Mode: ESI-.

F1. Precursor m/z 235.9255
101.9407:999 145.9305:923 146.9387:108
Likely inorganic or metal-containing ion. Confidence 0.80. Observed at 31 s. Energy setting: 30.

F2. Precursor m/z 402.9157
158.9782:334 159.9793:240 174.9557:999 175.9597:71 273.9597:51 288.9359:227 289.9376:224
Likely inorganic or metal-containing ion. Confidence 0.80. Observed at 31 s. Energy setting: 30.

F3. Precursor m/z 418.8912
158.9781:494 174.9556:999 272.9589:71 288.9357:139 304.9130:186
Likely inorganic or metal-containing ion. Confidence 0.80. Observed at 31 s. Energy setting: 30.

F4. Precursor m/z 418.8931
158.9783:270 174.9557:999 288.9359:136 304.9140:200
Likely inorganic or metal-containing ion. Confidence 0.80. Observed at 33 s. Energy setting: 30.

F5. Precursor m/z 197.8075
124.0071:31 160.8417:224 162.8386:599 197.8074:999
Likely inorganic or metal-containing ion. Confidence 0.65. Observed at 38 s. Energy setting: 30.

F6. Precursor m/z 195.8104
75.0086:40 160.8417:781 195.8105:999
Likely inorganic or metal-containing ion. A better scan would help confirm this. Confidence 0.78. Observed at 38 s. Energy setting: 30.

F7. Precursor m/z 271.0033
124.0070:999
Best ion formula, uncertain: C4H12N2NaO6S2-. Another ion of the same compound would help confirm this. Confidence 0.87. Observed at 41 s. Energy setting: 30.

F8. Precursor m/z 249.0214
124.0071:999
Best ion formula, uncertain: C4H13N2O6S2-. Confidence 0.89. Observed at 41 s. Energy setting: 30.

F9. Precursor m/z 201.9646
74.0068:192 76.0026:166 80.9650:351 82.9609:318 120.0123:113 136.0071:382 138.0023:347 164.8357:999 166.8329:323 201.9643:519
Best ion formula, uncertain: C3H5FNO4S2-. The spectrum may be mixed. Observed at 42 s. Energy setting: 30.

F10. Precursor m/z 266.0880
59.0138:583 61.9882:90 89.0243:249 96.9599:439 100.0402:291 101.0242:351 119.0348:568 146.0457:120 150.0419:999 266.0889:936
Ion formula C9H16NO8-; adduct and structure open. Confidence 0.95. Observed at 43 s. Energy setting: 30.

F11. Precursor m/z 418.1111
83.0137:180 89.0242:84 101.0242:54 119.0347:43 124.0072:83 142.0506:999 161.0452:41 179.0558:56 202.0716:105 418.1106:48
Unassigned. Observed at 43 s. Energy setting: 30.

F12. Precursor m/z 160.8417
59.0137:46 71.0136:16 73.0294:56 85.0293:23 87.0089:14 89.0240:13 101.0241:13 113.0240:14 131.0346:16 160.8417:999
Unknown. Observed at 44 s. Energy setting: 30.

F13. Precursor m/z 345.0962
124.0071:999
Formula candidates: C12H18N4O6P-, score 0.40. Observed at 44 s. Energy setting: 30.

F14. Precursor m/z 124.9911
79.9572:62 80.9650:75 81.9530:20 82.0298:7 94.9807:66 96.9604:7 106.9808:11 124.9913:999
Main product ions: 94.9807 CH3O3S-, 80.9650 HO3S-. [M-H]- of C2H6O4S; a weak lead is Isethionic acid, O=S(=O)(O)CCO or something close to it. Confidence 0.54. Observed at 44 s. Energy setting: 30.
Chance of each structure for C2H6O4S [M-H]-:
  Isethionic acid, O=S(=O)(O)CCO (0.46)
  other (0.54)

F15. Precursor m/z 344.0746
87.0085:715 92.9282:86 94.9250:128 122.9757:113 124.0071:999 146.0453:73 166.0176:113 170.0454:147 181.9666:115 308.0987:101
Ion formula C11H19ClNO9-; adduct and structure open. Another ion of the same compound would help confirm this. Observed at 45 s. Energy setting: 30.

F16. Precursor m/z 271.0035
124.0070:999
Best ion formula, uncertain: C4H12N2NaO6S2-. Another ion of the same compound would help confirm this. Confidence 0.87. Observed at 45 s. Energy setting: 30.

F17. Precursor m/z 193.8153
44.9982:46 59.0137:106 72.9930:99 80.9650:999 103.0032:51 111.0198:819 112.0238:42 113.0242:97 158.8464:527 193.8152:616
No annotation. The spectrum may be mixed. Observed at 45 s. Energy setting: 30.

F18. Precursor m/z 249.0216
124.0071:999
Best ion formula, uncertain: C4H13N2O6S2-. Confidence 0.89. Observed at 45 s. Energy setting: 30.

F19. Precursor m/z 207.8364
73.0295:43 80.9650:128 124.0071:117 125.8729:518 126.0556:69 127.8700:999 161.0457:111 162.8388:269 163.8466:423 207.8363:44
Likely inorganic or metal-containing ion. Confidence 0.80. Observed at 45 s. Energy setting: 30.

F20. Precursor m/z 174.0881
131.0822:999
Ion C6H12N3O3-, likely [M-H]- of C6H13N3O3; structure open. A better scan would help confirm this. Confidence 0.92. Observed at 46 s. Energy setting: 30.
Chance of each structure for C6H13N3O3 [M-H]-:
  Citrulline, NC(=O)NCCCC(N)C(=O)O (0.32)
  5-amino-2-(carbamoylamino)pentanoic acid, NCCCC(NC(N)=O)C(=O)O (0.04)
  other (0.64)

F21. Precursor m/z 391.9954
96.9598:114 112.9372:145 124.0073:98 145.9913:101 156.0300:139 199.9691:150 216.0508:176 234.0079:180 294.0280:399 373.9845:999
Peaks explained: 373.9845 C9H12NO11S2-, 294.0280 C9H12NO8S-. Best ion formula, uncertain: C9H14NO12S2-. Confidence 0.56. Observed at 46 s. Energy setting: 30.

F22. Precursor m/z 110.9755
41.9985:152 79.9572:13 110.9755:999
Ion formula CH3O4S-; adduct and structure open. The spectrum may be mixed. Observed at 46 s. Energy setting: 30.

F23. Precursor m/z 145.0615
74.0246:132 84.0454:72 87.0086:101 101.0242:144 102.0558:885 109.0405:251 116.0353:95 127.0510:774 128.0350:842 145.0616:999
[M-H]- of C5H10N2O3, probably Glutamine, NC(=O)CCC(N)C(=O)O. Class: Carboxylic acids and derivatives. Confidence 0.90. Observed at 46 s. Energy setting: 30.
Chance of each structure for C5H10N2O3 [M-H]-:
  Glutamine, NC(=O)CCC(N)C(=O)O (0.90)
  other (0.10)

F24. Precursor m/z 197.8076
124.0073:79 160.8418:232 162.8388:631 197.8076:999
Likely inorganic or metal-containing ion. Confidence 0.65. Observed at 47 s. Energy setting: 30.

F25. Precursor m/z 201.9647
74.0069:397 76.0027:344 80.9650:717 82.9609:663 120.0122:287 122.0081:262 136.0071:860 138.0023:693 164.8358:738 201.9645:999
Fragment formulas: 138.0023 C3H5FNO2S-, 82.9609 FO2S-, 80.9650 HO3S-. Best ion formula, uncertain: C3H5FNO4S2-. Confidence 0.89. Observed at 47 s. Energy setting: 30.

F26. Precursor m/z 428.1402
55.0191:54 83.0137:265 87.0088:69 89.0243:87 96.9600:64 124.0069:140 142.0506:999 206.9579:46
Assigned ions: 142.0506 C6H8NO3-, 83.0137 C4H3O2-. [M+HCOO]- of C14H25NO11; a weak lead is Glycan Lacto-N-biose, CC(=O)NC1C(O)OC(CO)C(O)C1OC1OC(CO)C(O)C(O)C1O or something close to it. Confidence 0.54. Observed at 47 s. Energy setting: 30.
Chance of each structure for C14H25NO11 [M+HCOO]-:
  Glycan Lacto-N-biose, CC(=O)NC1C(O)OC(CO)C(O)C1OC1OC(CO)C(O)C(O)C1O (0.54)
  GlcNAcbeta1-3Galbeta, CC(=O)NC1C(OC2C(O)C(O)OC(CO)C2O)OC(CO)C(O)C1O (0.09)
  beta-GalNAc-(1->4)-Gal, CC(=O)NC1C(OC2C(CO)OC(O)C(O)C2O)OC(CO)C(O)C1O (0.06)
  CC(=O)NC(C=O)C(OC1OC(CO)C(O)C(O)C1O)C(O)C(O)CO (0.05)
  alpha-Galf-(1->3)-GlcpNAc, CC(=O)NC1C(O)OC(CO)C(O)C1OC1OC(C(O)CO)C(O)C1O (0.03)
  other (0.23)

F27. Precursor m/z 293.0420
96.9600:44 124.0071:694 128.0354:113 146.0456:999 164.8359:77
No confident match or formula. Observed at 47 s. Energy setting: 30.

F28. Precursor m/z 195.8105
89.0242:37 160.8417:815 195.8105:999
Likely inorganic or metal-containing ion. A better scan would help confirm this. Confidence 0.76. Observed at 47 s. Energy setting: 30.

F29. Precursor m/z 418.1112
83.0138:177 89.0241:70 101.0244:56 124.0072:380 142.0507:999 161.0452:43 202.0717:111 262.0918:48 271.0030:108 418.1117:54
No annotation. Observed at 47 s. Energy setting: 30.

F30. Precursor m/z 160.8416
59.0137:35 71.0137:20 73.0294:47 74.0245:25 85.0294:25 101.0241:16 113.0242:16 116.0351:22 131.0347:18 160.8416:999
No confident match or formula. Observed at 48 s. Energy setting: 30.

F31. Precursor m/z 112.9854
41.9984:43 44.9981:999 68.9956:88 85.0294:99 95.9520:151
Ion C2F3O2-, likely [M-H]- of C2HF3O2; structure open. Much of the strong signal is not assigned to this ion. Observed at 48 s. Energy setting: 30.

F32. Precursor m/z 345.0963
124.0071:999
Formula candidates: C10H21N2O9S-, score 0.27; C12H18N4O6P-, score 0.18. Observed at 48 s. Energy setting: 30.

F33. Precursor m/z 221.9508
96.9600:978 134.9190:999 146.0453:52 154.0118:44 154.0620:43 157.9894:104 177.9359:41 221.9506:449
[M+Na-2H]- of C3H7NO5S2, probably Cysteine-S-sulfate, NC(CSS(=O)(=O)O)C(=O)O. Another ion of the same compound would help confirm this. Confidence 0.86. Observed at 48 s. Energy setting: 30.

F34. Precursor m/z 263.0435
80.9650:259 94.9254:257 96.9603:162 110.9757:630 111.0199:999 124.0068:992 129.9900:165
[M+Cl]- of C9H12N2O5; best candidate, uncertain: deoxyuridine, O=c1ccn(C2CC(O)C(CO)O2)c(=O)[nH]1. Confidence 0.67. Observed at 48 s. Energy setting: 30.
Chance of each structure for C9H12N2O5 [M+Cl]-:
  deoxyuridine, O=c1ccn(C2CC(O)C(CO)O2)c(=O)[nH]1 (0.67)
  2-(hydroxymethyl)-5-(3-nitropyrrol-1-yl)oxolan-3-ol, O=[N+]([O-])c1ccn(C2CC(O)C(CO)O2)c1 (0.05)
  CC1OC(n2ccc(=O)[nH]c2=O)C(O)C1O (0.04)
  O=c1ccn(C2OC(CO)C2CO)c(=O)[nH]1 (0.03)
  other (0.21)

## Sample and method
Source: Mus musculus
Acquired on: Thermo Orbitrap Exploris 120
Time: 8 weeks
Material: ileal contents
Treatment: sodium fluoride (gavage)
Strain: C57BL/6J
Extract: 80% methanol-water
Dose: 12 mg/kg
Data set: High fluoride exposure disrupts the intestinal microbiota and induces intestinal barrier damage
